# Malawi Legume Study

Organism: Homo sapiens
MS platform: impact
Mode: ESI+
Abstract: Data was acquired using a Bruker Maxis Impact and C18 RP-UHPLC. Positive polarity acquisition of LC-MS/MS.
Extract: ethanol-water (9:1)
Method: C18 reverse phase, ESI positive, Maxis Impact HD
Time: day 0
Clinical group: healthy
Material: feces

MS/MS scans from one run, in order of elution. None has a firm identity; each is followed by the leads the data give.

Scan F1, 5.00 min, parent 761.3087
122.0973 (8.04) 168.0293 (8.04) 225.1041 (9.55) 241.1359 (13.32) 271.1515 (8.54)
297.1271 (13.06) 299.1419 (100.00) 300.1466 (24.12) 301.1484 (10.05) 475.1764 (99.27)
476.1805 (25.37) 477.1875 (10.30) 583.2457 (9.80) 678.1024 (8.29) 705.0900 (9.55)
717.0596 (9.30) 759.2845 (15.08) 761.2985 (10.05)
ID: C39H45N4O12+; most likely C39H44N4O12 as [M+H]+. No structure assigned. A better scan would help confirm this. Estimated probability 0.74.
Ranked candidates for C39H44N4O12 [M+H]+: Bilirubin glucuronide, C=CC1=C(C)C(=Cc2[nH]c(Cc3[nH]c(C=C4NC(=O)C(C)=C4C=C)c(C)c3CCC(=O)O)c(CCC(=O)OC3OC(C(=O)O)C(O)C(O)C3O)c2C)NC1=O (15%); mono(glucosyluronic acid)bilirubin, C=CC1=C(C)C(=Cc2[nH]c(Cc3[nH]c(C=C4NC(=O)C(C)=C4C=C)c(C)c3CCC(=O)OC3OC(C(=O)O)C(O)C(O)C3O)c(CCC(=O)O)c2C)NC1=O (7%); C=CC1=C(C)C(=CC2=NC(Cc3[nH]c(C=C4NC(=O)C(C)=C4C=C)c(C)c3CCC(=O)OC3OC(C(=O)O)C(O)C(O)C3O)C(CCC(=O)O)=C2C)NC1=O (4%); C=CC1=C(C)C(=Cc2[nH]c(Cc3[nH]c(C=C4NC(=O)C(C)=C4C=C)c(C)c3CCC(=O)O)c(CCC(=O)OC3C(O)OC(C(=O)O)C(O)C3O)c2C)NC1=O (3%); none of these (71%)
Peak assignments: m/z 241.1359 C15H17N2O+; m/z 225.1041 C14H13N2O+; m/z 168.0293 C7H6NO4+; m/z 122.0973 C8H12N+

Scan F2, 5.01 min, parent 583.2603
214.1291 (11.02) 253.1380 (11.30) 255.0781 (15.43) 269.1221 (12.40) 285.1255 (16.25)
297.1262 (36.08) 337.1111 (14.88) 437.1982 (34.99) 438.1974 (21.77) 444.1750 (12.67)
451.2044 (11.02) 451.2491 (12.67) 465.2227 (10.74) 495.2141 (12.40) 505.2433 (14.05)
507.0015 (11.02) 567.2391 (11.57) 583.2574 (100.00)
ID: Ion formula probably C33H35N4O6+. A better scan would help confirm this. Estimated probability 0.76.
Peak assignments: m/z 583.2574 C33H35N4O6+ (precursor); m/z 465.2227 C30H29N2O3+ loss of C3H6N2O3; m/z 297.1262 C17H17N2O3+; m/z 285.1255 C16H17N2O3+; m/z 255.0781 C14H11N2O3+; m/z 253.1380 C16H17N2O+

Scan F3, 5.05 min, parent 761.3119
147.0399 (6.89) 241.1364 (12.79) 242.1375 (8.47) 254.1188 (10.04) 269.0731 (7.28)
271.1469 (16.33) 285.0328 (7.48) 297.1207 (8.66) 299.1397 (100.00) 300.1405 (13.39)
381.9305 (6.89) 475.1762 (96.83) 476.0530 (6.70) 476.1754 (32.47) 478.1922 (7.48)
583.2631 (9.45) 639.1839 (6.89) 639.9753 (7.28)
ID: Ion formula probably C39H45N4O12+. A better scan would help confirm this. Estimated probability 0.83.
Ranked candidates for C39H44N4O12 [M+H]+: Bilirubin glucuronide, C=CC1=C(C)C(=Cc2[nH]c(Cc3[nH]c(C=C4NC(=O)C(C)=C4C=C)c(C)c3CCC(=O)O)c(CCC(=O)OC3OC(C(=O)O)C(O)C(O)C3O)c2C)NC1=O (11%); mono(glucosyluronic acid)bilirubin, C=CC1=C(C)C(=Cc2[nH]c(Cc3[nH]c(C=C4NC(=O)C(C)=C4C=C)c(C)c3CCC(=O)OC3OC(C(=O)O)C(O)C(O)C3O)c(CCC(=O)O)c2C)NC1=O (7%); C=CC1=C(C)C(=CC2=NC(Cc3[nH]c(C=C4NC(=O)C(C)=C4C=C)c(C)c3CCC(=O)OC3OC(C(=O)O)C(O)C(O)C3O)C(CCC(=O)O)=C2C)NC1=O (4%); C=CC1=C(C)C(=Cc2[nH]c(Cc3[nH]c(C=C4NC(=O)C(C)=C4C=C)c(C)c3CCC(=O)O)c(CCC(=O)OC3C(O)OC(C(=O)O)C(O)C3O)c2C)NC1=O (4%); none of these (74%)
Peak assignments: m/z 639.1839 C36H31O11+ loss of C3H14N4O; m/z 271.1469 C16H19N2O2+; m/z 254.1188 C16H16NO2+; m/z 242.1375 C7H20N3O6+; m/z 241.1364 C15H17N2O+; m/z 147.0399 C4H7N2O4+

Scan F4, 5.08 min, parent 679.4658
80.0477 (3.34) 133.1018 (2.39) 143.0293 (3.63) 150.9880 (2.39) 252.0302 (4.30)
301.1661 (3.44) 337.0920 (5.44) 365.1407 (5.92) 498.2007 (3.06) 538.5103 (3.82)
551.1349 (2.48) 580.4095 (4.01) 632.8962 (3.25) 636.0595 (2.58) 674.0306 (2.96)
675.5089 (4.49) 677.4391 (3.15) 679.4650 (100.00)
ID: Ion formula probably C33H68NaO12+. This ion alone may not settle the call.

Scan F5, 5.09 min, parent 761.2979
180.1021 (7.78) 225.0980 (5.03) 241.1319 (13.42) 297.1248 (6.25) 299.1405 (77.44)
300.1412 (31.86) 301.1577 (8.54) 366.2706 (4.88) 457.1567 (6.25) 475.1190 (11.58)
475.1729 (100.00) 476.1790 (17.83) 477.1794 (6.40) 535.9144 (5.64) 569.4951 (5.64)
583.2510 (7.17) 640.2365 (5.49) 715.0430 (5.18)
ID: Ion formula probably C39H45N4O12+. A better scan would help confirm this. Estimated probability 0.65.
Ranked candidates for C39H44N4O12 [M+H]+: Bilirubin glucuronide, C=CC1=C(C)C(=Cc2[nH]c(Cc3[nH]c(C=C4NC(=O)C(C)=C4C=C)c(C)c3CCC(=O)O)c(CCC(=O)OC3OC(C(=O)O)C(O)C(O)C3O)c2C)NC1=O (12%); mono(glucosyluronic acid)bilirubin, C=CC1=C(C)C(=Cc2[nH]c(Cc3[nH]c(C=C4NC(=O)C(C)=C4C=C)c(C)c3CCC(=O)OC3OC(C(=O)O)C(O)C(O)C3O)c(CCC(=O)O)c2C)NC1=O (7%); C=CC1=C(C)C(=CC2=NC(Cc3[nH]c(C=C4NC(=O)C(C)=C4C=C)c(C)c3CCC(=O)OC3OC(C(=O)O)C(O)C(O)C3O)C(CCC(=O)O)=C2C)NC1=O (3%); none of these (78%)
Peak assignments: m/z 475.1190 C25H19N2O8+; m/z 180.1021 C10H14NO2+

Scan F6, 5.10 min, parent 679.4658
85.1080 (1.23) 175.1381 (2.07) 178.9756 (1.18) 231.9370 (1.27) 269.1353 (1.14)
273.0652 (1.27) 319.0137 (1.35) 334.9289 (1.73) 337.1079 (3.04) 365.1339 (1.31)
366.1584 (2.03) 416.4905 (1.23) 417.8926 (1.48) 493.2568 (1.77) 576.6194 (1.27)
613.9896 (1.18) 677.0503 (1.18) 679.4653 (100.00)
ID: Ion formula probably C33H68NaO12+. This ion alone may not settle the call.

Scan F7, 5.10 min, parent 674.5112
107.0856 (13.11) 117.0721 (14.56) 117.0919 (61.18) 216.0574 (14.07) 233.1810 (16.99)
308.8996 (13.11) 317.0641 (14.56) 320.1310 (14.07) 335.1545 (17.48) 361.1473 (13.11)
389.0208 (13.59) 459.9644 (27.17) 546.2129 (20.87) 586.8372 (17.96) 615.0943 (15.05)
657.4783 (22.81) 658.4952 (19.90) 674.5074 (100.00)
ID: Ion formula probably C33H72NO12+. A better scan would help confirm this.

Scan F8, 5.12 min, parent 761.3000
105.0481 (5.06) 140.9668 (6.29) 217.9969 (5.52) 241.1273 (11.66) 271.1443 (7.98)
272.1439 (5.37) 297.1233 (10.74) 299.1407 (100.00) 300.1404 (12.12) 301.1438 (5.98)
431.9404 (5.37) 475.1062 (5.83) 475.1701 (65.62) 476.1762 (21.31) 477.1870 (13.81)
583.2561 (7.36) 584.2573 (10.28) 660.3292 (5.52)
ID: C39H45N4O12+; most likely C39H44N4O12 as [M+H]+. No structure assigned. A better scan would help confirm this. Estimated probability 0.71.
Ranked candidates for C39H44N4O12 [M+H]+: Bilirubin glucuronide, C=CC1=C(C)C(=Cc2[nH]c(Cc3[nH]c(C=C4NC(=O)C(C)=C4C=C)c(C)c3CCC(=O)O)c(CCC(=O)OC3OC(C(=O)O)C(O)C(O)C3O)c2C)NC1=O (14%); mono(glucosyluronic acid)bilirubin, C=CC1=C(C)C(=Cc2[nH]c(Cc3[nH]c(C=C4NC(=O)C(C)=C4C=C)c(C)c3CCC(=O)OC3OC(C(=O)O)C(O)C(O)C3O)c(CCC(=O)O)c2C)NC1=O (8%); C=CC1=C(C)C(=CC2=NC(Cc3[nH]c(C=C4NC(=O)C(C)=C4C=C)c(C)c3CCC(=O)OC3OC(C(=O)O)C(O)C(O)C3O)C(CCC(=O)O)=C2C)NC1=O (4%); C=CC1=C(C)C(=Cc2[nH]c(Cc3[nH]c(C=C4NC(=O)C(C)=C4C=C)c(C)c3CCC(=O)O)c(CCC(=O)OC3C(O)OC(C(=O)O)C(O)C3O)c2C)NC1=O (3%); none of these (71%)
Peak assignments: m/z 241.1273 C9H21O7+; m/z 140.9668 CHO8+

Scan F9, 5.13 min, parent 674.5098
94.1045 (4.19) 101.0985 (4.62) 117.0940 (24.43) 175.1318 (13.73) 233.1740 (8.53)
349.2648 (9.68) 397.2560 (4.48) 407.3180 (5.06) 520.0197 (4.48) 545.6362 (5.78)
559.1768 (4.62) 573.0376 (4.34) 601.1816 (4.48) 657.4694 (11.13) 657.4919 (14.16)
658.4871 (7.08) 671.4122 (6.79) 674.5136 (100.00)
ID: Ion formula probably C33H72NO12+. A better scan would help confirm this.

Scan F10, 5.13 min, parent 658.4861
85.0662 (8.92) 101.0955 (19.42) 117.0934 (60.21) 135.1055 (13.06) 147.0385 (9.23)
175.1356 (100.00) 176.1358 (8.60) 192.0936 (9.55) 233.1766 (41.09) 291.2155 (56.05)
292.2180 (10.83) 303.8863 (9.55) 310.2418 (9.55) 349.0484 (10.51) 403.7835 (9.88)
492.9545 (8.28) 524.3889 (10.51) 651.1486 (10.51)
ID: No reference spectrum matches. Candidate ion formulas, none certain: C43H64NO4+, score 0.24. Fragments with one fitting formula: 117.0934 C6H13O2+.

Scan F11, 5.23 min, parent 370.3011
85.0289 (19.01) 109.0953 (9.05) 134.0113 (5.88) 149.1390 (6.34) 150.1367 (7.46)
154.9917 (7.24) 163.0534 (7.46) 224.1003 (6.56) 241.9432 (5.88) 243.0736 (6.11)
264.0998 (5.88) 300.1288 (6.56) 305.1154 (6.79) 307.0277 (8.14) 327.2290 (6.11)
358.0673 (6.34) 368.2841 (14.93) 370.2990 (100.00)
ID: Ion formula probably C21H40NO4+. A better scan would help confirm this.

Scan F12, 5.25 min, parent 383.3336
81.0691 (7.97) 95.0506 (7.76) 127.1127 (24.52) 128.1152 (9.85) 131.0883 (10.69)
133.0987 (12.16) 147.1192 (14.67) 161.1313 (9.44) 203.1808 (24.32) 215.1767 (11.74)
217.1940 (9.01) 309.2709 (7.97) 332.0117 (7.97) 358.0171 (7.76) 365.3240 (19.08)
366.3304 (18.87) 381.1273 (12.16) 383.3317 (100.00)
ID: Ion formula probably C27H43O+.

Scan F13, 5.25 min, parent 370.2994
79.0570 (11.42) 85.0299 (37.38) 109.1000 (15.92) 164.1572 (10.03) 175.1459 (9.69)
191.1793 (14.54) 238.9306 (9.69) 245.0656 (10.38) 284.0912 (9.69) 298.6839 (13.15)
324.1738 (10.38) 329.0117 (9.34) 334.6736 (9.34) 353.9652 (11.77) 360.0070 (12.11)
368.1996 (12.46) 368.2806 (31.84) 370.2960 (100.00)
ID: Ion formula probably C21H40NO4+.

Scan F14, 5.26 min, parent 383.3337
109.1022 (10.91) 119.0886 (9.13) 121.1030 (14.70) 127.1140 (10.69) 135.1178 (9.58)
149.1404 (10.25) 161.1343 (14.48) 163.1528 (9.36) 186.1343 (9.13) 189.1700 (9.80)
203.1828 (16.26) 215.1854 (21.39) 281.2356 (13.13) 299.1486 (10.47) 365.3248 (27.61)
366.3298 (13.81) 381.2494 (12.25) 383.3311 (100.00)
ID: Ion formula probably C27H43O+.

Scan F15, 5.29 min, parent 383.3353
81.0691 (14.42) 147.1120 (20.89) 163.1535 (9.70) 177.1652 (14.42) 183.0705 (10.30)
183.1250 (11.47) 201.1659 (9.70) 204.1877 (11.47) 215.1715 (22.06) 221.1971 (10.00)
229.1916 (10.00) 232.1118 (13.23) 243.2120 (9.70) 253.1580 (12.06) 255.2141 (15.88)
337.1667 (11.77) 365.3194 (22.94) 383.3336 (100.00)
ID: Ion formula C27H43O+; adduct and structure open. A better scan would help confirm this.

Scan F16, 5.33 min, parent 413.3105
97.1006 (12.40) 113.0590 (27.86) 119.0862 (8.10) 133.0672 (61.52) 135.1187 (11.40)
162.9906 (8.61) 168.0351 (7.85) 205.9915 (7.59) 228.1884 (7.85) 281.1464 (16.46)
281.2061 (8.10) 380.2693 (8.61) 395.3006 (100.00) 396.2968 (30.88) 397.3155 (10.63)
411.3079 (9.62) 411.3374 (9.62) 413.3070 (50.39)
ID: Ion formula C27H41O3+; adduct and structure open. A better scan would help confirm this. Estimated probability 0.96.
Ranked candidates for C27H40O3 [M+H]+: CC(CO)CC1=C2CC3C4CC=C5CC(O)CCC5(C)C4CCC3(C)C2C(C)C1=O (13%); none of these (87%)
Peak assignments: m/z 413.3070 C27H41O3+ (precursor); m/z 395.3006 C27H39O2+ loss of H2O; m/z 135.1187 C10H15+; m/z 133.0672 C9H9O+; m/z 119.0862 C9H11+; m/z 113.0590 C6H9O2+; m/z 97.1006 C7H13+

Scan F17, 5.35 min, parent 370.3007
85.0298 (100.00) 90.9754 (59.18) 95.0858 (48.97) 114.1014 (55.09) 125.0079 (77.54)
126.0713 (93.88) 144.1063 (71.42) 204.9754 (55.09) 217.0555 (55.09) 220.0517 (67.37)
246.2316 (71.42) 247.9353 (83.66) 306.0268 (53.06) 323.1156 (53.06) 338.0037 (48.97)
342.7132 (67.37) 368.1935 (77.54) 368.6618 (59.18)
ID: Ion formula probably C21H40NO4+. A better scan would help confirm this.

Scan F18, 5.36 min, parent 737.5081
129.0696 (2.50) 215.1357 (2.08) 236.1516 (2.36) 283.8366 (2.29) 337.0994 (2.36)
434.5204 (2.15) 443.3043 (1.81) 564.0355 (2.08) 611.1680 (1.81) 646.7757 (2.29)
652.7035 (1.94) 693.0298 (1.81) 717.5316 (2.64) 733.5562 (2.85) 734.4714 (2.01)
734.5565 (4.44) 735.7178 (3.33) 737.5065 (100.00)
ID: Ion formula probably C36H74NaO13+. This ion alone may not settle the call.

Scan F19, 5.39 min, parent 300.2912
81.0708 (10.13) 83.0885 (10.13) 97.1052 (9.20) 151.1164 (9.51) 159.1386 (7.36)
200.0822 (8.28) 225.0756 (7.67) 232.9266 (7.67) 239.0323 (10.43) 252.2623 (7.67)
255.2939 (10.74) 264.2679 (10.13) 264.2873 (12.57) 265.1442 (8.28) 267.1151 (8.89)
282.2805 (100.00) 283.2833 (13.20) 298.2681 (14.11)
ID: C18H38NO2+; most likely C18H37NO2 as [M+H]+. No structure assigned. Estimated probability 0.85.
Peak assignments: m/z 282.2805 C18H36NO+ loss of H2O; m/z 264.2679 C18H34N+ loss of 2 H2O; m/z 159.1386 C9H19O2+ loss of C9H19N; m/z 81.0708 C6H9+

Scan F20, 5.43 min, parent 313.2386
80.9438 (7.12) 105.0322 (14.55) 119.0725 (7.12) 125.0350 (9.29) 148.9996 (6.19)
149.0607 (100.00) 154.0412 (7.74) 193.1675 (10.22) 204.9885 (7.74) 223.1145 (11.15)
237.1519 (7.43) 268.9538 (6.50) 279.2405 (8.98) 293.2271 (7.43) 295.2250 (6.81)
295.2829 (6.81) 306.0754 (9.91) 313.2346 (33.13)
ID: C18H33O4+; most likely C18H32O4 as [M+H]+. No structure assigned. A better scan would help confirm this. Estimated probability 0.71.
Peak assignments: m/z 149.0607 C9H9O2+ loss of C9H24O2; m/z 119.0725 C5H11O3+ loss of C13H22O

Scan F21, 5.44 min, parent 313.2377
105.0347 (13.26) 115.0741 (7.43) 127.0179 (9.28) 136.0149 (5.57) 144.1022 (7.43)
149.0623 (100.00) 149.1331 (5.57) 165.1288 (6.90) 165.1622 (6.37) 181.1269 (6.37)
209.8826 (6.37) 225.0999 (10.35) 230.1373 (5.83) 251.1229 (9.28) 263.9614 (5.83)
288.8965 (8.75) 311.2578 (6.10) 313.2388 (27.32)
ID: C18H33O4+; most likely C18H32O4 as [M+H]+. No structure assigned. A better scan would help confirm this. Estimated probability 0.71.
Peak assignments: m/z 313.2388 C18H33O4+ (precursor); m/z 165.1288 C11H17O+ loss of C7H16O3; m/z 149.1331 C11H17+ loss of C7H16O4; m/z 149.0623 C9H9O2+ loss of C9H24O2; m/z 105.0347 C7H5O+

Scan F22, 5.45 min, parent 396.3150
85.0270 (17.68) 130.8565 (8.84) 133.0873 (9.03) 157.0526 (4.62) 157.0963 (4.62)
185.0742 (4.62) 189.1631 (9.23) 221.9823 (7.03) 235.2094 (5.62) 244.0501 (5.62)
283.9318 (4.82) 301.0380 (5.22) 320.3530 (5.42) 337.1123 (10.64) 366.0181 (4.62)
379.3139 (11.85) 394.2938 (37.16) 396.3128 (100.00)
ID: Ion formula C23H42NO4+; adduct and structure open. A better scan would help confirm this.

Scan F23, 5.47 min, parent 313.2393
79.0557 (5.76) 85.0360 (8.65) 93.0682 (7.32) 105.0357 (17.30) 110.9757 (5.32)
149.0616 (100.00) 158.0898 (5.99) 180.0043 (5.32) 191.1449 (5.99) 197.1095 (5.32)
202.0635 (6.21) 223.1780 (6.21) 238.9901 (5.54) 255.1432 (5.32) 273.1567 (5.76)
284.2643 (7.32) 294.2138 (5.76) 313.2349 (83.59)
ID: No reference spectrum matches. Candidate ion formulas, none certain: C18H33O4+, score 0.23. Fragments with one fitting formula: 79.0557 C6H7+.

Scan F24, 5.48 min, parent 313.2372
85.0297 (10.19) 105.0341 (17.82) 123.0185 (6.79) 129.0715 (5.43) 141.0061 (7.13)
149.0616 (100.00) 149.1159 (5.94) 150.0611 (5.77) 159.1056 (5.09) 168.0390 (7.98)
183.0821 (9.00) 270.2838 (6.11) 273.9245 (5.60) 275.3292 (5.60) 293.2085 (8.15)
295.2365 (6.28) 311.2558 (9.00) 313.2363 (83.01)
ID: Ion formula probably C18H33O4+. A better scan would help confirm this. Estimated probability 0.84.
Peak assignments: m/z 313.2363 C18H33O4+ (precursor); m/z 149.0616 C9H9O2+ loss of C9H24O2; m/z 129.0715 C10H9+ loss of C8H24O4; m/z 105.0341 C7H5O+; m/z 85.0297 C4H5O2+

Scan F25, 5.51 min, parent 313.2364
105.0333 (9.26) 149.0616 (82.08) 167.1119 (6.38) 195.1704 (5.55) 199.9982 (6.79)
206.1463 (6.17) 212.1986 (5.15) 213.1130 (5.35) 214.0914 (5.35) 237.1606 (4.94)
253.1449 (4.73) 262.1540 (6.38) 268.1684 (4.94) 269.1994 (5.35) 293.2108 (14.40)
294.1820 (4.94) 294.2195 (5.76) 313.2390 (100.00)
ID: Ion formula probably C18H33O4+. A better scan would help confirm this. Estimated probability 0.84.
Peak assignments: m/z 313.2390 C18H33O4+ (precursor); m/z 213.1130 C11H17O4+ loss of C7H16; m/z 149.0616 C9H9O2+ loss of C9H24O2; m/z 105.0333 C7H5O+
